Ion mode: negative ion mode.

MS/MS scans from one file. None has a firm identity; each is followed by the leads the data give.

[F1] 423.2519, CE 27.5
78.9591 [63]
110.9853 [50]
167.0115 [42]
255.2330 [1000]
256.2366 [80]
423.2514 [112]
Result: [M-H]- of C20H41O7P; a weak lead is CCCCCCCCCCCCCCCC(=O)OCC(O)COP(=O)(O)OC or something close to it. Likely class: Glycerophospholipids.
Peak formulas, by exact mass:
- 78.9591 = O3P-
- 110.9853 = CH4O4P-
- 167.0115 = C4H8O5P-
- 255.2330 = C16H31O2-
- 423.2514 = C20H40O7P- precursor
Chance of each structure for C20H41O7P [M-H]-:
- CCCCCCCCCCCCCCCC(=O)OCC(O)COP(=O)(O)OC: 0.56
- CCCCCCCCCCCCCCCC(=O)OC(CO)COP(=O)(O)OC (in silico): 0.04
- (2-methoxy-3-phosphonooxypropyl) hexadecanoate, CCCCCCCCCCCCCCCC(=O)OCC(COP(=O)(O)O)OC: 0.04
- none of these: 0.36

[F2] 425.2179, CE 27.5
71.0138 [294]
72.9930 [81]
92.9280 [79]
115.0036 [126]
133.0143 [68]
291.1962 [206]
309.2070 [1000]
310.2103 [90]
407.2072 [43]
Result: Ion C22H33O8-, likely [M-H]- of C22H34O8; structure open.
Peak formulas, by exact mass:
- 71.0138 = C3H3O2-
- 72.9930 = C2HO3-
- 115.0036 = C4H3O4-
- 133.0143 = C4H5O5-
- 291.1962 = C18H27O3-
- 309.2070 = C18H29O4-
- 407.2072 = C22H31O7- loss of H2O

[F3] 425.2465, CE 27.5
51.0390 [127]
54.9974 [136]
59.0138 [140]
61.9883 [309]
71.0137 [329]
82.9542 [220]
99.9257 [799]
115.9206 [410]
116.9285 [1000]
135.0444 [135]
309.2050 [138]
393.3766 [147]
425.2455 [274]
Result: By mass alone: 71.0137 C3H3O2-, 59.0138 C2H3O2-.
